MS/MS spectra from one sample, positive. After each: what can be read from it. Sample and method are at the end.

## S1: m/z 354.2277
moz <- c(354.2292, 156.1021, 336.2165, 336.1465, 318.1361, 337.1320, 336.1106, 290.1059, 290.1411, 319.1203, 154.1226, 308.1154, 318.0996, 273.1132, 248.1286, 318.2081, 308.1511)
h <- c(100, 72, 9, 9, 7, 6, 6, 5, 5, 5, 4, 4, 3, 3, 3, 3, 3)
label <- c("C19H32NO5+ (precursor)", "C8H14NO2+", "C19H30NO4+", NA, NA, NA, NA, NA, NA, NA, "C9H16NO+", NA, NA, NA, NA, NA, NA)
Which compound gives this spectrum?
Tentative composition C19H32NO5+. Estimated probability 0.82. RT 3.7 min.

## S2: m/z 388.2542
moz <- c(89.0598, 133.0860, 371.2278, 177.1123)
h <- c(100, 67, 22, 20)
label <- c("C4H9O2+ from *CCOCCO", "C6H13O3+ from *CCOCCOCCO", "C16H35O9+", "C8H17O4+ from *CCOCCOCCOCCO")
Best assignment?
Likely Octaethylene glycol, OCCOCCOCCOCCOCCOCCOCCOCCO (C16H34O9, [M+NH4]+). Class: Organooxygen compounds. Estimated probability 0.90. RT 3.6 min.
Ranked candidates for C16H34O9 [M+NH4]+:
- Octaethylene glycol, OCCOCCOCCOCCOCCOCCOCCOCCO, p=0.90
- not listed, p=0.10

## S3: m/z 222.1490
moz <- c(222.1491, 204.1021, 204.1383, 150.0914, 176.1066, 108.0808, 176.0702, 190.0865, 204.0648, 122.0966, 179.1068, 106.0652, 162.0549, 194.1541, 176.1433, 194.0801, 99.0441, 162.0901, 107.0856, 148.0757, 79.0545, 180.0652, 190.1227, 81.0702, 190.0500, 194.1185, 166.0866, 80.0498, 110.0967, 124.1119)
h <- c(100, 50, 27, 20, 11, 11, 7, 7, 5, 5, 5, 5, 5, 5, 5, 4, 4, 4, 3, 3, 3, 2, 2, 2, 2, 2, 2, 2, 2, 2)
label <- c("C13H20NO2+ (precursor)", NA, "C13H18NO+", "C9H12NO+", "C11H14NO+", "C7H10N+", NA, NA, NA, "C8H12N+", "C11H15O2+", "C7H8N+", NA, "C12H20NO+", "C12H18N+", NA, "C5H7O2+", NA, "C8H11+", "C9H10NO+", "C6H7+", NA, "C12H16NO+", "C6H9+", NA, "C11H16NO2+", "C9H12NO2+", "C5H6N+", "C7H12N+", "C8H14N+")
What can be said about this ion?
Ion formula C13H20NO2+; adduct and structure open. Estimated probability 1.00. RT 3.7 min.

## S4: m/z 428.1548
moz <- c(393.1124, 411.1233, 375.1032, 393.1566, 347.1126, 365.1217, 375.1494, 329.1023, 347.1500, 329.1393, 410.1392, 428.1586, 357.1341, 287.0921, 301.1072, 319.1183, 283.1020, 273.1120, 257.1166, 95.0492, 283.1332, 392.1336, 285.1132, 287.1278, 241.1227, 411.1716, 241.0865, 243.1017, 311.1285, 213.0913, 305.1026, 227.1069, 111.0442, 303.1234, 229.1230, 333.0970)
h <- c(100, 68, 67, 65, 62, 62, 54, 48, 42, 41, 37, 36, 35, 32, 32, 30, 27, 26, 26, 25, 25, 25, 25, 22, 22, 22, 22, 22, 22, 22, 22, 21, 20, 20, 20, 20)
label <- c(NA, NA, NA, NA, "C18H19O7+", NA, NA, "C18H17O6+", NA, NA, NA, "C19H26NO10+ (precursor)", NA, "C16H15O5+", "C17H17O5+", "C17H19O6+", "C10H19O9+", "C16H17O4+", "C16H17O3+", "C6H7O+", "C18H19O3+", "C19H22NO8+", "C17H17O4+", "C17H19O4+", "C16H17O2+", NA, NA, "C15H15O3+", NA, "C14H13O2+", "C16H17O6+", "C15H15O2+", "C6H7O2+", "C17H19O5+", "C15H17O2+", "C17H17O7+")
Identity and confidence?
Ion formula C19H26NO10+; adduct and structure open. Estimated probability 0.99. RT 3.7 min.

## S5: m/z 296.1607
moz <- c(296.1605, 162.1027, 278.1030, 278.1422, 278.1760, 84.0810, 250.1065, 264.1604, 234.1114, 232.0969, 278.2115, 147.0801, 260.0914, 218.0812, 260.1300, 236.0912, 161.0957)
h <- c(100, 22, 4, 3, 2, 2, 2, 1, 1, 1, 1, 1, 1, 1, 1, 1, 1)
label <- c("C14H22N3O4+ (precursor)", "C9H12N3+", NA, NA, NA, "C5H10N+", NA, NA, NA, "C13H14NO3+", NA, "C10H11O+", NA, "C12H12NO3+", NA, "C12H14NO4+", "C11H13O+")
What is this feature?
Ion C14H22N3O4+, likely [M+H]+ of C14H21N3O4; structure open. This scan alone may not settle the call. Estimated probability 0.74. RT 3.6 min.
Ranked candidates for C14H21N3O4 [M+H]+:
- Cc1cc2nc(N)n(CC(O)C(O)C(O)CO)c2cc1C (in silico), p=0.17
- not listed, p=0.83

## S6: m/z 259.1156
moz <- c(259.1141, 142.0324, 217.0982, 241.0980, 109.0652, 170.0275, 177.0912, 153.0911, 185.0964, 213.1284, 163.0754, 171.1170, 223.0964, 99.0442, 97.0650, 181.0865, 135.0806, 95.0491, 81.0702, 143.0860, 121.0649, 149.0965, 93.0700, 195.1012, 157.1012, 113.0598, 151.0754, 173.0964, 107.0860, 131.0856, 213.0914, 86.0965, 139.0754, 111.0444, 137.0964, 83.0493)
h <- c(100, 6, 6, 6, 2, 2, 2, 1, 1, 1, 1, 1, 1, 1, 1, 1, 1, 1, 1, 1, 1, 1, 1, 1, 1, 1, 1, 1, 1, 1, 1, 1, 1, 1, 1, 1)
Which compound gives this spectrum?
Fragments with one fitting formula: 171.1170 C13H15+, 157.1012 C12H13+, 149.0965 C10H13O+, 143.0860 C11H11+, 135.0806 C9H11O+, 131.0856 C10H11+, 121.0649 C8H9O+, 109.0652 C7H9O+, 107.0860 C8H11+, 97.0650 C6H9O+, 95.0491 C6H7O+, 93.0700 C7H9+, 86.0965 C5H12N+, 83.0493 C5H7O+, 81.0702 C6H9+. RT 3.6 min.

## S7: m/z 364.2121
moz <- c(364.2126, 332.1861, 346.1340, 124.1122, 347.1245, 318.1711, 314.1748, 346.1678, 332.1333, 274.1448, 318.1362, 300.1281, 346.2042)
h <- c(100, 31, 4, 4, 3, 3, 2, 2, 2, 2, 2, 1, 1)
label <- c("C20H30NO5+ (precursor)", "C19H26NO4+", NA, "C8H14N+", NA, "C18H24NO4+", "C19H24NO3+", NA, NA, "C16H20NO3+", NA, NA, NA)
Best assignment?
Ion C20H30NO5+, likely [M+H]+ of C20H29NO5; structure open. Estimated probability 0.80. RT 3.5 min.

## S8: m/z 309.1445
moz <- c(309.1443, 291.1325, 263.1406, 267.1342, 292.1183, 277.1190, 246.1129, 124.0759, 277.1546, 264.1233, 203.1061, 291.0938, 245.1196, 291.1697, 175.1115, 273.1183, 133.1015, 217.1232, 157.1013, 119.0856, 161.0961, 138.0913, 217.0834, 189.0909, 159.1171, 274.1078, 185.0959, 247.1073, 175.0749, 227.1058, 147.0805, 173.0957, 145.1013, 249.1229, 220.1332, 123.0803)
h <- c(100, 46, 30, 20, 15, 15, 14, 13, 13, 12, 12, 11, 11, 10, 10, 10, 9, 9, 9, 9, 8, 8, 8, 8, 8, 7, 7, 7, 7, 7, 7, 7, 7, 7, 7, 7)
label <- c("C15H21N2O5+ (precursor)", NA, NA, "C13H19N2O4+", "C15H18NO5+", "C14H17N2O4+", "C14H16NO3+", "C7H10NO+", NA, "C14H18NO4+", "C13H15O2+", NA, NA, NA, "C12H15O+", NA, "C10H13+", "C14H17O2+", "C12H13+", "C9H11+", "C11H13O+", "C8H12NO+", NA, "C12H13O2+", "C12H15+", "C15H16NO4+", "C13H13O+", "C13H15N2O3+", "C11H11O2+", NA, "C10H11O+", "C12H13O+", NA, "C13H17N2O3+", "C13H18NO2+", "C8H11O+")
Which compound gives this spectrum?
Ion formula C15H21N2O5+; adduct and structure open. Estimated probability 0.99. RT 3.7 min.

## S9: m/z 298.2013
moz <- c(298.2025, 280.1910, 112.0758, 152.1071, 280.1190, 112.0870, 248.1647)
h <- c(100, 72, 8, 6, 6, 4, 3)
label <- c("C16H28NO4+ (precursor)", "C16H26NO3+", "C6H10NO+", "C9H14NO+", NA, NA, "C15H22NO2+")
What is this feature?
Ion C16H28NO4+, likely [M+H]+ of C16H27NO4; structure open. Estimated probability 0.85. RT 3.6 min.

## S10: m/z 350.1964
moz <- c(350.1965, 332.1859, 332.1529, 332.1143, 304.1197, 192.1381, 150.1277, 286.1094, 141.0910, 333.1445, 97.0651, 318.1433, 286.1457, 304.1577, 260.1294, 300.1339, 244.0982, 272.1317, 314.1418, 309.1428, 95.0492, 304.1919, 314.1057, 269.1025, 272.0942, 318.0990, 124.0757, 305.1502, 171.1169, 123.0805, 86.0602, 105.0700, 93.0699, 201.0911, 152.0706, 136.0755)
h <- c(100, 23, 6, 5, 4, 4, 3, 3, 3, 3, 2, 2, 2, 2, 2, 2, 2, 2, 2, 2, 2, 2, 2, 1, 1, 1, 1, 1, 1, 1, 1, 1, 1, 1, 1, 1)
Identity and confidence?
Neutral losses: H2O to 332.1859. Formula candidates: C19H28NO5+, score 0.74. If right, neutral C19H27NO5, [M+H]+. If C19H28NO5+: peaks explained: 332.1859 C19H26NO4+, 304.1919 C18H26NO3+, 201.0911 C13H13O2+, 192.1381 C12H18NO+, 171.1169 C13H15+, 152.0706 C8H10NO2+, 150.1277 C10H16N+, 141.0910 C8H13O2+, 136.0755 C8H10NO+, 124.0757 C7H10NO+, 123.0805 C8H11O+, 105.0700 C8H9+, 97.0651 C6H9O+, 95.0492 C6H7O+, 93.0699 C7H9+, 86.0602 C4H8NO+. RT 3.7 min.

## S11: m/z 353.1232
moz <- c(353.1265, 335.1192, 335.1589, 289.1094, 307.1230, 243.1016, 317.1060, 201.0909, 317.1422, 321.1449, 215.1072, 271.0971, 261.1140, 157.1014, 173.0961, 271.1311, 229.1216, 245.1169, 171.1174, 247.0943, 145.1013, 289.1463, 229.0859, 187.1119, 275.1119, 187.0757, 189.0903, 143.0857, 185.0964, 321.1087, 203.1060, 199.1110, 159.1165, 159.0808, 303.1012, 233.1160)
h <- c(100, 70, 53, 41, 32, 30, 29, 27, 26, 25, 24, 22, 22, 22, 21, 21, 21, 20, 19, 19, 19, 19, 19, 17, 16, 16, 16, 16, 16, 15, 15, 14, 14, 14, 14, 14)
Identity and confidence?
Fragments with one fitting formula: 159.1165 C12H15+, 157.1014 C12H13+, 143.0857 C11H11+. RT 3.5 min.

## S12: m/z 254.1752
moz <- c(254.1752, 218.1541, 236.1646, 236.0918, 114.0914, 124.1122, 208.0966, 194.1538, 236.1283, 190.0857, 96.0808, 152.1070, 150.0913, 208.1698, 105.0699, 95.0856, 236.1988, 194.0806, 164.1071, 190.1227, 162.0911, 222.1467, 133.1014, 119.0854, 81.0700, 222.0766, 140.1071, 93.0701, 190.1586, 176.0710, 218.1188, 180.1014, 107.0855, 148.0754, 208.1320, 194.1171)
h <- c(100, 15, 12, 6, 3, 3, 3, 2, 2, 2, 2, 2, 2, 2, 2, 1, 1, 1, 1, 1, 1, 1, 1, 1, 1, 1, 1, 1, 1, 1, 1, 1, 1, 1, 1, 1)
label <- c("C14H24NO3+ (precursor)", "C14H20NO+", "C14H22NO2+", NA, "C6H12NO+", "C8H14N+", NA, "C12H20NO+", NA, NA, "C6H10N+", "C9H14NO+", "C9H12NO+", "C13H22NO+", "C8H9+", "C7H11+", NA, NA, "C10H14NO+", "C12H16NO+", NA, NA, "C10H13+", "C9H11+", "C6H9+", NA, "C8H14NO+", "C7H9+", "C13H20N+", NA, NA, "C10H14NO2+", "C8H11+", NA, NA, "C11H16NO2+")
Best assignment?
Ion C14H24NO3+, likely [M+H]+ of C14H23NO3; structure open. Estimated probability 0.83. RT 3.7 min.

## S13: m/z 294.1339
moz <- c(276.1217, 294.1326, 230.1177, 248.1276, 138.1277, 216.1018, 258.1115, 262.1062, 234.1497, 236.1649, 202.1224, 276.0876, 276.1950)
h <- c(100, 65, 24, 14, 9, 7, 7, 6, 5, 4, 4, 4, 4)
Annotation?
Ion C15H20NO5+, likely [M+H]+ of C15H19NO5; structure open. RT 3.6 min.

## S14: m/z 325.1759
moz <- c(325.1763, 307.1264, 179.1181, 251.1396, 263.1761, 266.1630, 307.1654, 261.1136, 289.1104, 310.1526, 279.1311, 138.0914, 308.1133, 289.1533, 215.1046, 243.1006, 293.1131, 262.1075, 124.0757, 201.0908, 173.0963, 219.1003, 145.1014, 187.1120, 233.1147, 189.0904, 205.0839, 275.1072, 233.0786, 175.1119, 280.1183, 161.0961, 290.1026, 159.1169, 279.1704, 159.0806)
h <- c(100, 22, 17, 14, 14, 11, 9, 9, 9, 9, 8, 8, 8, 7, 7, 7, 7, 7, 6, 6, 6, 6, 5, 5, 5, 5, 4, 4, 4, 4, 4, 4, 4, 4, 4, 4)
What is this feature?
Reads as calcium adduct ion (CaC10H29N4O5+). Estimated probability 0.59. RT 3.6 min.

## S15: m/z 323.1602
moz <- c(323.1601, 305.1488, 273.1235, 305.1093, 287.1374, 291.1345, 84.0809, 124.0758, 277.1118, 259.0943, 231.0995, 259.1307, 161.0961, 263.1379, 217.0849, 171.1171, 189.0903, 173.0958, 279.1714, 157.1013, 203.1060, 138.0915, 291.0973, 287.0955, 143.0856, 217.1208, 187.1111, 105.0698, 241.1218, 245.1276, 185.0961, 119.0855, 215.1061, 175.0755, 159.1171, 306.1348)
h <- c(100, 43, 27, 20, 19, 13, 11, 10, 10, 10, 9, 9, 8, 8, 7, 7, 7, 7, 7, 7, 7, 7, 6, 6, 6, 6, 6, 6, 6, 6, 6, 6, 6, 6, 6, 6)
label <- c("C16H23N2O5+ (precursor)", "C16H21N2O4+", "C15H17N2O3+", NA, NA, "C15H19N2O4+", "C5H10N+", "C7H10NO+", NA, NA, NA, NA, "C11H13O+", NA, NA, "C13H15+", "C12H13O2+", "C12H13O+", "C15H23N2O3+", "C12H13+", "C13H15O2+", "C8H12NO+", NA, NA, "C11H11+", NA, "C13H15O+", "C8H9+", NA, NA, "C13H13O+", "C9H11+", "C14H15O2+", "C11H11O2+", "C12H15+", "C16H20NO5+")
What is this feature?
Tentative composition C16H23N2O5+. Estimated probability 0.81. RT 3.7 min.

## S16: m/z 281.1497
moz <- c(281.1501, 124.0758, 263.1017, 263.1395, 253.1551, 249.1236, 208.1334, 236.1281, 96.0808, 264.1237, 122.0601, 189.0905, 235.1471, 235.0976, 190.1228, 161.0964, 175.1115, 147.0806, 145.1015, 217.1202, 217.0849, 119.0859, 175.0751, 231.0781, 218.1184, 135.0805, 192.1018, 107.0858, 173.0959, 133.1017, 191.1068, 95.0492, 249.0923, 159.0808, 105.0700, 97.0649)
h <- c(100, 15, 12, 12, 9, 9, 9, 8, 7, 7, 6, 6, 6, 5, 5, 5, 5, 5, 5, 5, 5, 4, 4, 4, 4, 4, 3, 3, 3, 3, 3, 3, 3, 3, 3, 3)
label <- c("C14H21N2O4+ (precursor)", "C7H10NO+", NA, "C14H19N2O3+", "C13H21N2O3+", "C13H17N2O3+", "C12H18NO2+", "C13H18NO3+", "C6H10N+", "C14H18NO4+", "C7H8NO+", "C12H13O2+", NA, "C13H15O4+", "C12H16NO+", "C11H13O+", "C12H15O+", "C10H11O+", NA, NA, NA, "C9H11+", "C11H11O2+", NA, "C13H16NO2+", "C9H11O+", "C11H14NO2+", "C8H11+", "C12H13O+", "C10H13+", "C12H15O2+", "C6H7O+", NA, "C11H11O+", "C8H9+", "C6H9O+")
What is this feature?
Tentative composition C14H21N2O4+. This scan alone may not settle the call. Estimated probability 0.80. RT 3.7 min.

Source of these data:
Source given for the study: environmental samples
MS platform: Q Exactive
Study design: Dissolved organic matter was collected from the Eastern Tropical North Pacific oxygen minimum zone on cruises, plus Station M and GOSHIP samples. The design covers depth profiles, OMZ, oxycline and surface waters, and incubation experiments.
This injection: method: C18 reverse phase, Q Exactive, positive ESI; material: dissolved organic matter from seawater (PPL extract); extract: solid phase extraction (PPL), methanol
Dataset: Lab ETNP 2017 and 2018
Tags: DOM, marine metabolomes
Accession: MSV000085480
